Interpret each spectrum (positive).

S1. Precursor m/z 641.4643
73.0288 7 C3H5O2+
89.0600 10
102.0685 3
124.0828 4
133.0868 4
177.1126 3
233.1269 2
279.8257 3
287.9285 2
641.4636 100 C36H65O9+ (precursor)
Interpretation: Best ion formula, uncertain: C36H65O9+. Eluted at 14.5 min.
Possible structures for C36H64O9 [M+H]+ (probability): CCCCCCCCCCCCCCCOCCOCCOCCOCCOCCOCCOCCOc1ccc(C=O)cc1 0.08; CCCCCCCCCCCCCCCC(=O)OCCOCCOCCOCCOCCOCCOCCOc1ccccc1 0.04; CCCCCCCCCCCCCCCOCCOCCOCCOCCOCCOCCOCCOC(=O)c1ccccc1 0.04; not listed 0.84

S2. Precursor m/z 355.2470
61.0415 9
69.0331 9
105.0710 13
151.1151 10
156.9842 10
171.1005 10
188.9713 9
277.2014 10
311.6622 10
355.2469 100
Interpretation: Unknown. Eluted at 14.6 min.

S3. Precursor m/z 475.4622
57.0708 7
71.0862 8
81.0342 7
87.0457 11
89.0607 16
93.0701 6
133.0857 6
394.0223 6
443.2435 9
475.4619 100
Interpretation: Not annotated. Eluted at 14.6 min.

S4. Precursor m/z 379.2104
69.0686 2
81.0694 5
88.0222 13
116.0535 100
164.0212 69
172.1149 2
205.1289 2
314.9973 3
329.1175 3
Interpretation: Candidate ion formulas, none certain: C17H35N2O3S2+ 0.16. Eluted at 14.6 min.

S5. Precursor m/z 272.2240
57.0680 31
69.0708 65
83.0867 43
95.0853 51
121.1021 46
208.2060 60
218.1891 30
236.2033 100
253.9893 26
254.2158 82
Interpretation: Ion formula C15H30NO3+; adduct and structure open. A better scan would help confirm this. Eluted at 14.7 min.

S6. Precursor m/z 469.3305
203.0589 3
243.1363 100 C14H20NaO2+
249.1841 20 C14H26NaO2+
270.1566 2
289.1034 2
311.1248 3
410.8262 3
433.3394 2
437.2487 4
469.3283 12 C28H46NaO4+ (precursor)
Interpretation: Best ion formula, uncertain: C28H46NaO4+. Eluted at 14.7 min.

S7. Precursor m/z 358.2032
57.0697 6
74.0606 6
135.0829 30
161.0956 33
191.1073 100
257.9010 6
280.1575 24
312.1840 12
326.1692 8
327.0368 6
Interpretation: Ion formula C21H28NO4+; adduct and structure open. A better scan would help confirm this. Eluted at 14.8 min.

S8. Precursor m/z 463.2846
89.0598 15
243.1370 100 C14H20NaO2+
323.1013 7
337.1176 6
341.1675 7
345.1714 5
361.4245 7
367.1058 7
407.1694 6
440.9971 7
Interpretation: Best ion formula, uncertain: C28H40NaO4+. Eluted at 14.8 min.

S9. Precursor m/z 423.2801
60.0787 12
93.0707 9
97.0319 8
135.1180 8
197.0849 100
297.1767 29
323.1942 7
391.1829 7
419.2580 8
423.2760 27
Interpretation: No annotation. Eluted at 14.9 min.

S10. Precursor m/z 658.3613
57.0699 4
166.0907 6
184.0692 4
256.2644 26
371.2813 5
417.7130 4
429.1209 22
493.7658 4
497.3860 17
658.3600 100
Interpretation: No annotation. Eluted at 14.9 min.

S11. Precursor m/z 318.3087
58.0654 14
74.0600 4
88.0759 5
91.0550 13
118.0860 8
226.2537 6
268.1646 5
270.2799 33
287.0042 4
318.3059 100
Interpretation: Not annotated. Eluted at 15.0 min.

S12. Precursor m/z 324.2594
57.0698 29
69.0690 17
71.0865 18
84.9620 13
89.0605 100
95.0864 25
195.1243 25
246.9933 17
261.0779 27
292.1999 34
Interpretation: No confident match or formula. Eluted at 15.2 min.

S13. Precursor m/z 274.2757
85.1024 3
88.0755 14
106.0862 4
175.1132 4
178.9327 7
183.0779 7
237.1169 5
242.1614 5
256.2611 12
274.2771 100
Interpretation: Not annotated. Eluted at 15.2 min.

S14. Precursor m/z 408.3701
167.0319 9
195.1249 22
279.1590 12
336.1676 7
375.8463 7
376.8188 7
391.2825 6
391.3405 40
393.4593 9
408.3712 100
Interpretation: Ion formula C22H50NO5+; adduct and structure open. A better scan would help confirm this. Eluted at 15.3 min.

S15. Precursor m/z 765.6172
57.0708 4 C4H9+
91.0548 5 C7H7+
110.0243 4 C5H4NO2+
184.0748 9 C5H15NO4P+
383.8347 6
453.4805 100 C29H61N2O+
454.4852 13
478.3270 7
503.8495 4
700.5378 6
Interpretation: Likely the lipid PC 33:0 (C41H82NO8P, [M+NH4]+). Eluted at 15.7 min.

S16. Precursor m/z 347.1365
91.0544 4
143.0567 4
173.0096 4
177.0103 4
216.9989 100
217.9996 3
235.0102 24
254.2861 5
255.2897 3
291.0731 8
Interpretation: Candidate ion formulas, none certain: C15H23O9+ 0.65. Top candidate: [M+H]+ of C15H22O9. Under C15H23O9+: main product ions: 291.0731 C11H15O9+, 235.0102 C7H7O9+, 216.9989 C7H5O8+, 173.0096 C6H5O6+. Eluted at 15.7 min.

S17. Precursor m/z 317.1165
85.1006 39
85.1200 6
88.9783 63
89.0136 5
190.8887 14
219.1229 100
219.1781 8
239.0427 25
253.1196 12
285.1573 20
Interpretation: Candidate ion formulas, none certain: C14H22O6P+ 0.51. Top candidate: [M+H]+ of C14H21O6P. Eluted at 15.7 min.

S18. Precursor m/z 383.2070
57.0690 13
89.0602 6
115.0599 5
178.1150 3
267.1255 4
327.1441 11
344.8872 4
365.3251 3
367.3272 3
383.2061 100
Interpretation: Best ion formula, uncertain: C18H32NaO7+. Eluted at 15.9 min.

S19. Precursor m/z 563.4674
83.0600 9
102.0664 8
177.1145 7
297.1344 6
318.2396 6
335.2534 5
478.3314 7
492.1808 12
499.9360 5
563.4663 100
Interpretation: No confident match or formula. Eluted at 15.9 min.

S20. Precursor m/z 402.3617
283.2642 100 C18H35O2+
284.2691 5
295.1935 12
384.3646 3
402.3620 19 C23H48NO4+ (precursor)
Interpretation: [M]+ of C23H48NO4; a weak lead is 2-hexadecanoyloxyethyl-bis(2-hydroxyethyl)-methylazanium, CCCCCCCCCCCCCCCC(=O)OCC[N+](C)(CCO)CCO or something close to it. A better scan would help confirm this. Eluted at 16.0 min.
Possible structures (probability): 2-hexadecanoyloxyethyl-bis(2-hydroxyethyl)-methylazanium, CCCCCCCCCCCCCCCC(=O)OCC[N+](C)(CCO)CCO as [M]+ 0.52; 2-[2-[2-(methylamino)ethoxy]ethoxy]ethyl hexadecanoate, CCCCCCCCCCCCCCCC(=O)OCCOCCOCCNC as [M+H]+ 0.04; not listed 0.44

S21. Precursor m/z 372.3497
57.0707 10 C4H9+
74.0616 8
123.1149 9
212.2080 7
252.1486 8
267.1636 18
283.2639 100 C18H35O2+ (loss of C4H11NO)
295.1953 17
362.7660 9
372.3497 62 C22H46NO3+ (precursor)
Interpretation: Best ion formula, uncertain: C22H46NO3+. Eluted at 16.1 min.

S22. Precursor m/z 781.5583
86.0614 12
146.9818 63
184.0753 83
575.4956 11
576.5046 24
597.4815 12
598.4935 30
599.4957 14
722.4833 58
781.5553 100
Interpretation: Best ion formula, uncertain: C42H80NNaO8P+. The selected precursor is its M+1 isotope peak. Eluted at 16.1 min.

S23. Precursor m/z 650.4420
86.0980 3
104.1046 2
124.0794 2
184.0742 100 C5H15NO4P+
313.1070 2
478.3331 2
650.4396 13 C33H65NO9P+ (precursor)
Interpretation: Ion formula C33H65NO9P+; adduct and structure open. Class: Glycerophospholipids. A better scan would help confirm this. Eluted at 16.2 min.

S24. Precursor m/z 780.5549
59.0497 8 C3H7O+
86.0975 17 C5H12N+
146.9815 28 C2H5NaO4P+
184.0736 14
575.5057 24
597.4869 72
598.4963 23
705.4704 7
721.4781 100 C39H71NaO8P+ (loss of C3H9N)
780.5566 93 C42H80NNaO8P+ (precursor)
Interpretation: Ion C42H80NNaO8P+, likely [M+Na]+ of C42H80NO8P; structure open. Class: Glycerophospholipids. Eluted at 16.3 min.

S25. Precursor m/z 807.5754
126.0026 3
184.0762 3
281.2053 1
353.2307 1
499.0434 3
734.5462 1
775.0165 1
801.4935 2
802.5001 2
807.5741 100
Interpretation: Best ion formula, uncertain: C46H81NO8P+. The selected precursor is its M+1 isotope peak. Eluted at 16.3 min.

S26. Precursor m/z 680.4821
57.0683 16
82.9462 10
89.0600 15
133.0853 11
495.2704 44 C30H40O4P+
504.2619 13
551.3283 91 C34H48O4P+
607.3915 100 C38H56O4P+ (loss of C4H11N)
657.3307 12
663.4567 63 C42H64O4P+ (loss of NH3)
Interpretation: Best ion formula, uncertain: C42H67NO4P+. Eluted at 16.3 min.
Possible structures for C42H63O4P [M+NH4]+ (probability): Tris(2,4-di-tert-butylphenyl)phosphate, CC(C)(C)c1ccc(OP(=O)(Oc2ccc(C(C)(C)C)cc2C(C)(C)C)Oc2ccc(C(C)(C)C)cc2C(C)(C)C)c(C(C)(C)C)c1 0.30; not listed 0.70

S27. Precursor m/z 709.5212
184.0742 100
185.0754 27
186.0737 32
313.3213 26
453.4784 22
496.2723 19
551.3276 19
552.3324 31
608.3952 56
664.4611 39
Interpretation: Mass differences fit C2H7N to 664.4611. Eluted at 16.3 min.

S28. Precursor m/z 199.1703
55.0520 23
57.0712 27
69.0698 100 C5H9+
69.1020 3
82.9790 10
83.0864 3
102.9439 9
105.0112 8
111.1173 15 C8H15+ (loss of C4H8O2)
123.1172 3
Interpretation: Ion formula C12H23O2+; adduct and structure open. A better scan would help confirm this. Eluted at 16.4 min.
Possible structures for C12H24O3 [M+H-H2O]+ (probability): CC(C)C(=O)OCC(C)(C)C(O)C(C)C 0.15; not listed 0.85

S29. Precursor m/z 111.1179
55.0530 75
69.0702 100 C5H9+ (loss of C3H6)
80.9650 20
Interpretation: Ion formula C8H15+; adduct and structure open. Eluted at 16.4 min.

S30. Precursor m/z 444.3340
57.0701 78 C4H9+ (*C(C)(C)C)
89.0600 49
121.0652 28 C8H9O+
133.0875 87
165.0914 54 C10H13O2+
209.1175 18 C12H17O3+
233.1910 36 C16H25O+ (*CCOc1ccc(C(C)(C)CC(C)(C)C)cc1)
277.2162 25
315.1831 100 C16H27O6+ (*c1ccc(OCCOCCOCCOCCOCCO)cc1)
427.3097 24
Interpretation: [M+NH4]+ of C24H42O6, probably CC(C)(C)CC(C)(C)c1ccc(OCCOCCOCCOCCOCCO)cc1. Class: Benzene and substituted derivatives. Eluted at 16.5 min.
Possible structures for C24H42O6 [M+NH4]+ (probability): CC(C)(C)CC(C)(C)c1ccc(OCCOCCOCCOCCOCCO)cc1 0.76; not listed 0.24

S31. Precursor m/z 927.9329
123.0377 2
357.0674 2
419.8602 4
447.4300 20 C27H56N2NaO+
453.4800 3
475.4627 100
476.4665 10
503.4924 22 C31H64N2NaO+
504.4954 3
Interpretation: [2M+Na]+ of C29H60N2O; a weak lead is 1-dodecyl-3-hexadecylurea, CCCCCCCCCCCCCCCCNC(=O)NCCCCCCCCCCCC or something close to it. Another ion of the same compound would help confirm this. Eluted at 16.5 min.

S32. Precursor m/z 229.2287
57.0705 23 C4H9+
61.0402 20
85.1034 3
138.9747 5
143.1102 7
154.9823 3
168.9659 3
169.0157 9
186.2231 9 C12H28N+ (loss of HNCO)
229.2289 100 C13H29N2O+ (precursor)
Interpretation: [M+H]+ of C13H28N2O; a weak lead is dodecylurea, CCCCCCCCCCCCNC(N)=O or something close to it. A better scan would help confirm this. Eluted at 16.5 min.
Possible structures for C13H28N2O [M+H]+ (probability): dodecylurea, CCCCCCCCCCCCNC(N)=O 0.69; not listed 0.31

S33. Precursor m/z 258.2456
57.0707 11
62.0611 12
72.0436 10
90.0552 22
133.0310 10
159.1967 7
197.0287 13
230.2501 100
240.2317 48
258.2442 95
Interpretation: Best ion formula, uncertain: C15H32NO2+. A better scan would help confirm this. Eluted at 16.5 min.

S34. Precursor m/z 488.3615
57.0704 38 C4H9+ (*C(C)(C)C)
89.0602 96
121.0645 25 C8H9O+
133.0866 73
165.0919 49 C10H13O2+
177.1141 26
209.1165 23
277.2184 69
359.2094 100 C18H31O7+ (*c1ccc(OCCOCCOCCOCCOCCOCCO)cc1)
471.3338 38 C26H47O7+ (loss of NH3)
Interpretation: [M+NH4]+ of C26H46O7, probably CC(C)(C)CC(C)(C)c1ccc(OCCOCCOCCOCCOCCOCCO)cc1. Class: Benzene and substituted derivatives. Eluted at 16.5 min.
Possible structures for C26H46O7 [M+NH4]+ (probability): CC(C)(C)CC(C)(C)c1ccc(OCCOCCOCCOCCOCCOCCO)cc1 0.78; not listed 0.22

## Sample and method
Source: Mus musculus
Mass spectrometer: 6545 Q-TOF LC/MS
Preparation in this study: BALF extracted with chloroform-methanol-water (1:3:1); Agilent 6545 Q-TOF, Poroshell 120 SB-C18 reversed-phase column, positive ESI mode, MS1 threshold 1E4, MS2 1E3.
Health: ARDS
Latitude and longitude as deposited: 40.00 N, 83.02 W
Extract: chloroform-methanol-water (1:3:1)
Material: bronchoalveolar lavage fluid
Treatment: ARDS, LPS
Study: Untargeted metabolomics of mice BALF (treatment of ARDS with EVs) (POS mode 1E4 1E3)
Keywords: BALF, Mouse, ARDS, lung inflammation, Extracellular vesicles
